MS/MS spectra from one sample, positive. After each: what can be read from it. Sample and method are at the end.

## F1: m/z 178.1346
56.014 2703; 97.040 2561; 97.076 1541 (C5H9N2+ loss of C5H7N); 98.048 3469; 119.050 1569; 136.088 2593 (C7H10N3+ loss of C3H6); 137.072 1582; 137.083 1763; 137.108 4292 (C8H13N2+ loss of C2H3N); 138.092 1648; 138.103 4763 (C7H12N3+ loss of C3H4); 161.107 2463 (C10H13N2+ loss of NH3); 162.103 1986 (C9H12N3+ loss of CH4); 178.134 10000 (C10H16N3+ (precursor))
Interpretation: Tentative composition C10H16N3+. tR 420 s.

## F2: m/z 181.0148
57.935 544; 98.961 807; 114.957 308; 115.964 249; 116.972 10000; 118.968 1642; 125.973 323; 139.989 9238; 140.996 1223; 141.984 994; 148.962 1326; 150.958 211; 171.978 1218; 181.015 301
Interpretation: Likely inorganic or metal-containing ion. tR 425 s.

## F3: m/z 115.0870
55.055 527 (C4H7+ loss of CH4N2O); 56.050 2208 (C3H6N+ loss of C2H5NO); 57.034 419 (C3H5O+ loss of C2H6N2); 58.066 632 (C3H8N+ loss of C2H3NO); 59.061 5015 (C2H7N2+ loss of C3H4O); 60.045 555 (C2H6NO+ loss of C3H5N); 70.065 1144 (C4H8N+ loss of CH3NO); 72.081 3879 (C4H10N+ loss of HNCO); 73.076 7002 (C3H9N2+ loss of C2H2O); 74.060 1495 (C3H8NO+ loss of C2H3N); 74.097 10000; 75.056 446 (C2H7N2O+ loss of C3H4); 98.097 2051; 115.087 862 (C5H11N2O+ (precursor))
Interpretation: C5H11N2O+; most likely C5H10N2O as [M+H]+. No structure assigned. tR 419 s.

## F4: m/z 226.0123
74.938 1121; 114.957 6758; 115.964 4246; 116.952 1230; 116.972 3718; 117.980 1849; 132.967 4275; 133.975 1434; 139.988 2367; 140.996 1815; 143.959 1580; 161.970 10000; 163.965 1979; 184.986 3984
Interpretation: Likely inorganic or metal-containing ion. tR 422 s.

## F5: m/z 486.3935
57.070 2048 (C4H9+); 69.070 1608 (C5H9+); 97.101 1091 (C7H13+); 138.092 1818 (C8H12NO+); 163.112 2008 (C11H15O+); 164.071 1696 (C9H10NO2+); 165.091 10000 (C10H13O2+); 166.095 1228; 180.102 3530 (C10H14NO2+); 191.107 967 (C12H15O2+); 429.373 4104 (C29H49O2+ loss of C2H3NO); 430.377 1952; 444.384 2913 (C29H50NO2+ loss of C2H2O); 445.387 1118
Interpretation: C31H52NO3+; most likely C31H51NO3 as [M+H]+. No structure assigned. tR 417 s.

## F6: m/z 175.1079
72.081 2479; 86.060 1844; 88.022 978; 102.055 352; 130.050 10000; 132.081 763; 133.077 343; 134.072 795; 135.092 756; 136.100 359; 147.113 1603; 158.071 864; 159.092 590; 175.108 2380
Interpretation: Precursor loses CO to 147.113, C2H7N to 130.050. Low-mass fragments fit 147.113 C6H15N2O2+, 130.050 C5H8NO3+, 86.060 C4H8NO+, 72.081 C4H10N+. tR 425 s.

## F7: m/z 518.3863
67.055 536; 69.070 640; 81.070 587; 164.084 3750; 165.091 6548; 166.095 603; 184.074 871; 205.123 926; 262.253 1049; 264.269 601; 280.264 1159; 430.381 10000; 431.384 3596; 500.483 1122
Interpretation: Low-mass fragments fit 81.070 C6H9+, 69.070 C5H9+, 67.055 C5H7+. tR 417 s.

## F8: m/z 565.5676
104.107 204; 184.074 197; 264.269 195; 281.295 2864 (C18H37N2+); 282.280 10000 (C18H36NO+); 283.283 1870; 299.306 2070 (C18H39N2O+); 300.310 382; 309.327 2747 (C20H41N2+); 310.311 9517 (C20H40NO+); 311.314 2024; 327.337 1964 (C20H43N2O+); 328.341 468; 565.567 586 (C36H73N2O2+ (precursor))
Interpretation: [M+H]+ of C36H72N2O2; probably N-[2-(hexadecanoylamino)ethyl]octadecanamide, CCCCCCCCCCCCCCCCCC(=O)NCCNC(=O)CCCCCCCCCCCCCCC or a near isomer. tR 419 s.
Candidates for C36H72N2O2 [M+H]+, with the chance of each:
- N-[2-(hexadecanoylamino)ethyl]octadecanamide, CCCCCCCCCCCCCCCCCC(=O)NCCNC(=O)CCCCCCCCCCCCCCC, p=0.73
- something else, p=0.27

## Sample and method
Sample origin: Mus musculus
MS platform: Q Exactive
Preparation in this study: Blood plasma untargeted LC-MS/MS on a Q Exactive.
Run details: time: 10 weeks; material: blood plasma
Data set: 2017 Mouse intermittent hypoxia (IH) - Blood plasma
